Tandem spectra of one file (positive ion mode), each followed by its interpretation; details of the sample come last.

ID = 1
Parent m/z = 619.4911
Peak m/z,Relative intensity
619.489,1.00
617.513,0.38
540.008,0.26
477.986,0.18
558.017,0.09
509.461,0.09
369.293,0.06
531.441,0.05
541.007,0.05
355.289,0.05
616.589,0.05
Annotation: Composition C36H68NaO6+; not identified further. A better scan would help confirm this. Retention time: 12.6 min.

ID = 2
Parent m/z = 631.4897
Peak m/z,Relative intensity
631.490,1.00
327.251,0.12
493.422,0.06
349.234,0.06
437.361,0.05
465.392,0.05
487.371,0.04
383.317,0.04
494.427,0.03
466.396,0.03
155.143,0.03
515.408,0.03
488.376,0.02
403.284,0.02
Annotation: Tentative composition C37H68NaO6+. Retention time: 12.3 min.
Annotated peaks: 155.143 C10H19O+; 327.251 C17H36NaO4+; 383.317 C23H43O4+; 465.392 C27H54NaO4+; 493.422 C29H58NaO4+; 515.408 C31H56NaO4+; 631.490 C37H68NaO6+ precursor

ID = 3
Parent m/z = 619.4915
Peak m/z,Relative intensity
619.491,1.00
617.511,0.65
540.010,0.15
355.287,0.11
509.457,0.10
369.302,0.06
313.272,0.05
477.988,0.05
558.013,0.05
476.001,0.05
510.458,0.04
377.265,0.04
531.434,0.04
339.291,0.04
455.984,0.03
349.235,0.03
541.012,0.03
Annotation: Composition C36H68NaO6+; not identified further. Retention time: 12.7 min.

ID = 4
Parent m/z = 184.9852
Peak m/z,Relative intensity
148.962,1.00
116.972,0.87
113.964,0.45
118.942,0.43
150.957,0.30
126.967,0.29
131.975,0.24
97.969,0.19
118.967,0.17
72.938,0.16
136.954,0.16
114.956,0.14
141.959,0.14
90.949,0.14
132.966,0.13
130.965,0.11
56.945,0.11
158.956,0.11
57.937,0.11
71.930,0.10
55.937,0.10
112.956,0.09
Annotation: Reads as inorganic or metal-containing ion. Retention time: 13.3 min.

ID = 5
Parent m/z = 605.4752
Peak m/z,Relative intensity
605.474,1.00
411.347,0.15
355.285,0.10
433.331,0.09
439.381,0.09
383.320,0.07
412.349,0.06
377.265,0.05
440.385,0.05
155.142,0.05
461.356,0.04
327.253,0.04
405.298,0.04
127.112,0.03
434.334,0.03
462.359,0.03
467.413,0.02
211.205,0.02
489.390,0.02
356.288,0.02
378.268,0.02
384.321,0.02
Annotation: Tentative composition C35H66NaO6+. Retention time: 12.2 min.

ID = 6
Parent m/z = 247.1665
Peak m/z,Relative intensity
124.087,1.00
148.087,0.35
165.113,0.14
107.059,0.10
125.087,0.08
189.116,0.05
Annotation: Tentative composition C12H19N6+. Retention time: 13.2 min.
Annotated peaks: 124.087 C6H10N3+; 148.087 C8H10N3+ loss of C4H9N3; 165.113 C8H13N4+ loss of C4H6N2

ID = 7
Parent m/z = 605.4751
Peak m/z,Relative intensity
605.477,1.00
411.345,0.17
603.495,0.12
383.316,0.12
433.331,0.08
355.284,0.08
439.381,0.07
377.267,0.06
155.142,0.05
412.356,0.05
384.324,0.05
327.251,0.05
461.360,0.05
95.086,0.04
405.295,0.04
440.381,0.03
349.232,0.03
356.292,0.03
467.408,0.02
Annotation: C35H66NaO6+; most likely C35H66O6 as [M+Na]+. No structure assigned. Retention time: 12.2 min.
Annotated peaks: 95.086 C7H11+; 327.251 C17H36NaO4+; 355.284 C21H39O4+; 377.267 C21H38NaO4+; 383.316 C23H43O4+; 411.345 C23H48NaO4+; 433.331 C25H46NaO4+; 461.360 C27H50NaO4+; 605.477 C35H66NaO6+ precursor

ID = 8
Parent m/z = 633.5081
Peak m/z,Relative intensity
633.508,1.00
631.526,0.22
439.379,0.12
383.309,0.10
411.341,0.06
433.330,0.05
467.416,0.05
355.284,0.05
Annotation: Composition C37H70NaO6+; not identified further. A better scan would help confirm this. Retention time: 13.0 min.

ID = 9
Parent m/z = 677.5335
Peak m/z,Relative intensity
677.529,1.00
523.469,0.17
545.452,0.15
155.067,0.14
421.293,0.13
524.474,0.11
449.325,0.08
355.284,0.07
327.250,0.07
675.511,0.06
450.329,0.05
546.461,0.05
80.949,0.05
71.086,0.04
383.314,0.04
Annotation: Tentative composition C39H74NaO7+. Retention time: 12.6 min.
Annotated peaks: 71.086 C5H11+; 155.067 C6H12NaO3+; 327.250 C17H36NaO4+; 355.284 C21H39O4+; 383.314 C21H44NaO4+; 421.293 C23H42NaO5+; 449.325 C25H46NaO5+; 523.469 C31H64NaO4+; 677.529 C39H74NaO7+ precursor

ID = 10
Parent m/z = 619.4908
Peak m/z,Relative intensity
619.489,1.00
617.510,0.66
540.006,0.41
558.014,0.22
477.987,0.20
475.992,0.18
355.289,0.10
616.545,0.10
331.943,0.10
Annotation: Composition C36H68NaO6+; not identified further. A better scan would help confirm this. Much of the strong signal is not assigned to this ion. Retention time: 12.6 min.

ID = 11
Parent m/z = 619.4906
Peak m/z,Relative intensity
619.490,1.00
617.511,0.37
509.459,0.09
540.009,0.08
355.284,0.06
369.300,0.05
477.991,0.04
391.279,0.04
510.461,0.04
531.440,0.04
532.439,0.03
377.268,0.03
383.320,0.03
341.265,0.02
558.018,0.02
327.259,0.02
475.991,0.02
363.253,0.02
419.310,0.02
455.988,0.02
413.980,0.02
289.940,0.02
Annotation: Composition C36H68NaO6+; not identified further. A better scan would help confirm this. Retention time: 12.7 min.

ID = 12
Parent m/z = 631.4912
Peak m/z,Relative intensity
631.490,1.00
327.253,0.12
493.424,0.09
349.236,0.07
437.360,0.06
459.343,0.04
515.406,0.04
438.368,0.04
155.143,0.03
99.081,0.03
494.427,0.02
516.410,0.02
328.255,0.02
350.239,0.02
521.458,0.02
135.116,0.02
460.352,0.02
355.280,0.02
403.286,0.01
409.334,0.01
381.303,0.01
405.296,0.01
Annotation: Tentative composition C37H68NaO6+. Retention time: 12.3 min.
Annotated peaks: 99.081 C6H11O+; 155.143 C10H19O+; 327.253 C19H35O4+; 349.236 C19H34NaO4+; 437.360 C25H50NaO4+; 459.343 C27H48NaO4+; 515.406 C31H56NaO4+; 521.458 C33H61O4+; 631.490 C37H68NaO6+ precursor

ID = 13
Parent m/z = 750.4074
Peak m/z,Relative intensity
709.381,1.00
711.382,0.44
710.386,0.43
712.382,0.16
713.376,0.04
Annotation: Ranked ion formulas (unconfirmed): C39H60NO13+ 0.32. Retention time: 12.9 min.

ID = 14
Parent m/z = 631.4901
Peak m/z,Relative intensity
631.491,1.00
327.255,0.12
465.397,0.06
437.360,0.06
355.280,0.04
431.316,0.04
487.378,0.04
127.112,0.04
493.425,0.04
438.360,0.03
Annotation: Composition C37H68NaO6+; not identified further. Retention time: 12.3 min.

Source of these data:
Sample origin: Bos taurus (cow) with fermenting bacteria
Instrument: maXis
Material: milk with yogurt culture
Extract: ethanol-water (19:1)
Brand: homemade (Horizon milk + Voskos yogurt)
Method: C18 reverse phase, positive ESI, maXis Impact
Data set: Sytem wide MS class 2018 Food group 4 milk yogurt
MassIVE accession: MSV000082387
